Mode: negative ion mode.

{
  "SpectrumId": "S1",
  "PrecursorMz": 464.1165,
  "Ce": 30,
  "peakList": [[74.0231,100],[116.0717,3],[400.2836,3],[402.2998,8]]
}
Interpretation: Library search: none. Ranked ion formulas (unconfirmed): C21H22NO11- (69% of fragment height); C14H27NO14P- (69% of fragment height). Low-mass fragments fit 74.0231 C2H4NO2-. The spectrum may be mixed. RT = 374 s

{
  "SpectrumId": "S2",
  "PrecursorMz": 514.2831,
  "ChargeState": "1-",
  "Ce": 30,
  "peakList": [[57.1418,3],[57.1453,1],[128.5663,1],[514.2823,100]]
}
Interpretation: Ion formula probably C26H44NO7S-. A better scan would help confirm this. RT = 375 s

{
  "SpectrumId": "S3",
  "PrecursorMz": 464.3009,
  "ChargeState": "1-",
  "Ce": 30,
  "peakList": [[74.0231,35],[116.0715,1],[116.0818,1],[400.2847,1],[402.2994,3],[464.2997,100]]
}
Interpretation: [M-H]- of C26H43NO6; probably glycocholic acid, CC(CCC(=O)NCC(=O)O)C1CCC2C3C(O)CC4CC(O)CCC4(C)C3CC(O)C12C or a near isomer. RT = 376 s.
Annotated peaks: 74.0231 C2H4NO2-; 402.2994 C25H40NO3- loss of CH2O3; 464.2997 C26H42NO6- (precursor)
Candidates for C26H43NO6 [M-H]-, with the chance of each: glycohyocholic acid, CC(CCC(=O)NCC(=O)O)C1CCC2C3C(O)C(O)C4CC(O)CCC4(C)C3CCC12C (0.16); glycocholic acid, CC(CCC(=O)NCC(=O)O)C1CCC2C3C(O)CC4CC(O)CCC4(C)C3CC(O)C12C (0.15); CC(CCC(=O)NCC(=O)O)C1CCC2C3(O)CCC4CC(O)CCC4(C)C3CC(O)C12C (0.03); other (0.66)

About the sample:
Sample origin: Homo sapiens
MS platform: Thermo Q Exactive Plus Orbitrap
Material: jejunum lumen supernatant
Method: HILIC, negative mode
Time: time point 11
This injection: factor: Time point 11
Data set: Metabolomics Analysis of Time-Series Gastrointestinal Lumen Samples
